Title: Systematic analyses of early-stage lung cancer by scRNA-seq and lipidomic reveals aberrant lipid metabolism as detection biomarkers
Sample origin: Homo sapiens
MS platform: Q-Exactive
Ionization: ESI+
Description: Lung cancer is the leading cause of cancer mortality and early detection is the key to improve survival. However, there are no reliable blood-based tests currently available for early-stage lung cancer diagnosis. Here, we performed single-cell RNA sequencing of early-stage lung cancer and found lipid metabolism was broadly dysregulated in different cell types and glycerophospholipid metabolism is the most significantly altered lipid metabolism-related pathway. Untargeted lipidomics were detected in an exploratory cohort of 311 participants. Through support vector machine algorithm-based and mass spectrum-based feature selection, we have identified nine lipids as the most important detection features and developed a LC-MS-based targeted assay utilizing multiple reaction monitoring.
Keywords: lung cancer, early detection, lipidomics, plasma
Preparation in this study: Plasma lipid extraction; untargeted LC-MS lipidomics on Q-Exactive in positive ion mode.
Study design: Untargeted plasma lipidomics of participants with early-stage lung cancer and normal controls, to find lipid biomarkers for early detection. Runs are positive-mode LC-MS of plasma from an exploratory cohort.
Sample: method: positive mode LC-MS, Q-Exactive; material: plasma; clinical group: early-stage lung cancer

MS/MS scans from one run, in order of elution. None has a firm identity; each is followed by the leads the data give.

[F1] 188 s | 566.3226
59.0613 <0.268>, 86.0972 <0.273> "C5H12N+", 91.9295 <0.092>, 102.1284 <0.373> "C6H16N+", 104.1076 <1.000> "C5H14NO+", 119.0859 <0.125> "C9H11+"
146.9822 <0.308> "C2H5NaO4P+", 383.2572 <0.031>, 507.2492 <0.607> "C25H41NaO7P+", 508.2540 <0.121>, 566.3237 <0.553> "C28H50NNaO7P+ precursor"
Annotation: Tentatively the lipid LPC 20:4 (C28H50NO7P, [M+Na]+). (p = 0.53)

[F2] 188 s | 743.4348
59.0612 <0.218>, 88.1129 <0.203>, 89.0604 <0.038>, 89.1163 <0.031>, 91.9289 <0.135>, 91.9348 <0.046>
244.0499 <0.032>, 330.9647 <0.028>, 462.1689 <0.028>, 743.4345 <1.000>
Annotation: Composition C37H68KO12+; not identified further. Another ion of the same compound would help confirm this.

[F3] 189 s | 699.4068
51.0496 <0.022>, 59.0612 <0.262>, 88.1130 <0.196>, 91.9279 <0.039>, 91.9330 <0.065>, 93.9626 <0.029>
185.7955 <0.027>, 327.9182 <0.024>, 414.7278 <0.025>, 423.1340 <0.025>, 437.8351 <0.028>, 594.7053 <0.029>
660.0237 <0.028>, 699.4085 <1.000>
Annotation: By mass alone: 88.1130 C5H14N+, 59.0612 C2H7N2+. No confident formula. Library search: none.

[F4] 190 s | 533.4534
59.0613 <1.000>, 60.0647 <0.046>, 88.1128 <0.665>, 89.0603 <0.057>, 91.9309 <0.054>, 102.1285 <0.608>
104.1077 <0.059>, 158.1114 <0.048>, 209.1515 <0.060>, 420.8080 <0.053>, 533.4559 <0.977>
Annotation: Composition C32H62NaO4+; not identified further. Another ion of the same compound would help confirm this. Much of the strong signal is not assigned to this ion.

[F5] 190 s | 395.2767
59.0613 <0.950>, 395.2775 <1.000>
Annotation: Composition C21H40NaO5+; not identified further. Another ion of the same compound would help confirm this.

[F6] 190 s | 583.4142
59.0613 <0.866>, 81.0707 <0.257> "C6H9+", 88.1129 <0.224>, 93.0705 <0.249> "C7H9+", 105.0706 <0.316> "C8H9+", 109.1018 <0.211> "C8H13+"
119.0860 <0.294> "C9H11+", 121.1016 <0.257> "C9H13+", 145.1015 <0.321> "C11H13+", 165.0917 <0.222> "C10H13O2+", 221.1548 <0.193> "C14H21O2+", 297.1234 <0.365>
491.3529 <0.686> "C33H47O3+", 583.4169 <1.000> "C40H55O3+ precursor"
Annotation: Best ion formula, uncertain: C40H55O3+. (p = 0.60).
Chance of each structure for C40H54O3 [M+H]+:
  CC(C#CC1=C(C)CC(O)CC1(C)C)=CC=CC(C)=CC=CC=C(C)C=CC=C(C)C=CC(=O)C1(C)CC(O)CC1(C)C (in silico), p=0.13
  none of these, p=0.87

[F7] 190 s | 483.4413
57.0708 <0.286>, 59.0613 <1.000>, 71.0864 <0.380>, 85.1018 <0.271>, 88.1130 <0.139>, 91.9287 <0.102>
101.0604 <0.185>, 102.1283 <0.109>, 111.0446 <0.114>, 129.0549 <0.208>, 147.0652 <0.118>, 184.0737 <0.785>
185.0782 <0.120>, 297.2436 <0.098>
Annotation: By mass alone: 102.1283 C6H16N+, 88.1130 C5H14N+, 85.1018 C6H13+, 71.0864 C5H11+, 59.0613 C2H7N2+, 57.0708 C4H9+. No confident formula. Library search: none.

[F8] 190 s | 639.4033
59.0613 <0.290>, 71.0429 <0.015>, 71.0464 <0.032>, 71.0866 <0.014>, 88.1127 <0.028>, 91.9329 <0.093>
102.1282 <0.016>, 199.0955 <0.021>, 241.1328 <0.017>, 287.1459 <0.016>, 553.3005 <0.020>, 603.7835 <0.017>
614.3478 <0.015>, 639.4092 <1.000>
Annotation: By mass alone: 102.1282 C6H16N+, 88.1127 C5H14N+, 59.0613 C2H7N2+. No confident formula. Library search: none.

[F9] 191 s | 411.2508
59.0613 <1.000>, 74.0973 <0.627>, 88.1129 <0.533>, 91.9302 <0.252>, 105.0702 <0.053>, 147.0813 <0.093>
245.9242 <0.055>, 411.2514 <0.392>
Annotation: Best ion formula, uncertain: C21H40KO5+. Another ion of the same compound would help confirm this. Much of the strong signal is not assigned to this ion.

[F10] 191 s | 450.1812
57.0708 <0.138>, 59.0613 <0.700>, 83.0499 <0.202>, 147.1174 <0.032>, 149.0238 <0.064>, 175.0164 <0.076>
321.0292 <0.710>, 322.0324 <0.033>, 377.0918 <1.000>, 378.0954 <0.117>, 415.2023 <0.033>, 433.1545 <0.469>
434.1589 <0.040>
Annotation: Precursor loses NH3 to 433.1545. By mass alone: 59.0613 C2H7N2+, 57.0708 C4H9+. Tentative formulas, best first: C20H28N5O5S+ (87% of fragment height). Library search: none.

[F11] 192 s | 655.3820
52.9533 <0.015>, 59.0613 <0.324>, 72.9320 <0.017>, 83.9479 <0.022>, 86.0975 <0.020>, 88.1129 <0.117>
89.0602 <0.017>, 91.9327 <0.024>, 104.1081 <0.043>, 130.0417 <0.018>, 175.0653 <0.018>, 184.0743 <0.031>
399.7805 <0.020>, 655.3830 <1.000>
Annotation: Best ion formula, uncertain: C33H60KO10+. Another ion of the same compound would help confirm this.

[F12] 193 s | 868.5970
71.0863 <0.264> "C5H11+", 85.1019 <0.131> "C6H13+", 87.0449 <0.260> "C4H7O2+", 89.0604 <1.000> "C4H9O2+", 91.9330 <0.118>, 103.0400 <0.073> "C4H7O3+"
131.0706 <0.064> "C6H11O3+", 133.0867 <0.468> "C6H13O3+", 165.0912 <0.088> "C10H13O2+", 177.1125 <0.124> "C8H17O4+", 261.2209 <0.239> "C18H29O+", 263.1300 <0.061> "C15H19O4+"
305.2482 <0.092> "C20H33O2+", 445.5208 <0.078>
Annotation: Best ion formula, uncertain: C44H86NO15+. (p = 0.59).
Chance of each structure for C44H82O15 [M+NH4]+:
  CCCCCCCCCCc1ccc(OCCOCCOCCOCCOCCOCCOCCOCCOCCOCCOCCOCCOCCOCCO)cc1 (in silico), p=0.22
  none of these, p=0.78

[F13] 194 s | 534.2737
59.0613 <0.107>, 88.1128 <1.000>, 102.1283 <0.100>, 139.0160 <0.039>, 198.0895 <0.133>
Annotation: Tentative formulas, best first: C29H41KN3O4+ (86% of fragment height). The first would be C29H41N3O4 as [M+K]+. Under C29H41KN3O4+: main product ions: 102.1283 C6H16N+, 88.1128 C5H14N+, 59.0613 C2H7N2+. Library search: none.

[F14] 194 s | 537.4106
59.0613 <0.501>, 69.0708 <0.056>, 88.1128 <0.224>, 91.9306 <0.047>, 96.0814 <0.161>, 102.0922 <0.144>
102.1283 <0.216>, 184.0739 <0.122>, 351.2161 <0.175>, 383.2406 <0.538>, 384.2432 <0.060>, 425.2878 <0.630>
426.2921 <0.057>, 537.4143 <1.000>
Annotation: By mass alone: 102.1283 C6H16N+, 96.0814 C6H10N+, 88.1128 C5H14N+, 69.0708 C5H9+, 59.0613 C2H7N2+. Tentative formulas, best first: C27H57N2O8+ (83% of fragment height). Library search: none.

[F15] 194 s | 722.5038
57.0708 <0.141> "C4H9+", 71.0864 <0.344> "C5H11+", 85.1020 <0.198> "C6H13+", 87.0448 <0.219> "C4H7O2+", 89.0604 <1.000> "C4H9O2+", 121.0652 <0.179> "C8H9O+"
133.0863 <0.450> "C6H13O3+", 147.0807 <0.122> "C10H11O+", 165.0911 <0.097> "C10H13O2+", 177.1125 <0.165> "C8H17O4+", 247.2057 <0.185> "C17H27O+", 291.2325 <0.217> "C19H31O2+"
705.4797 <0.244> "C37H69O12+", 722.5071 <0.389> "C37H72NO12+ precursor"
Annotation: Tentatively CCCCCCCCCc1ccc(OCCOCCOCCOCCOCCOCCOCCOCCOCCOCCOCCO)cc1 or a related isomer (C37H68O12, [M+NH4]+). Class: Phenol ethers. (p = 0.52).
Chance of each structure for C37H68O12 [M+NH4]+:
  CCCCCCCCCc1ccc(OCCOCCOCCOCCOCCOCCOCCOCCOCCOCCOCCO)cc1, p=0.37
  CCCCCCC(C)(C)c1ccc(OCCOCCOCCOCCOCCOCCOCCOCCOCCOCCOCCO)cc1, p=0.11
  CCC(C)CCC(CC)c1ccc(OCCOCCOCCOCCOCCOCCOCCOCCOCCOCCOCCO)cc1, p=0.06
  none of these, p=0.46
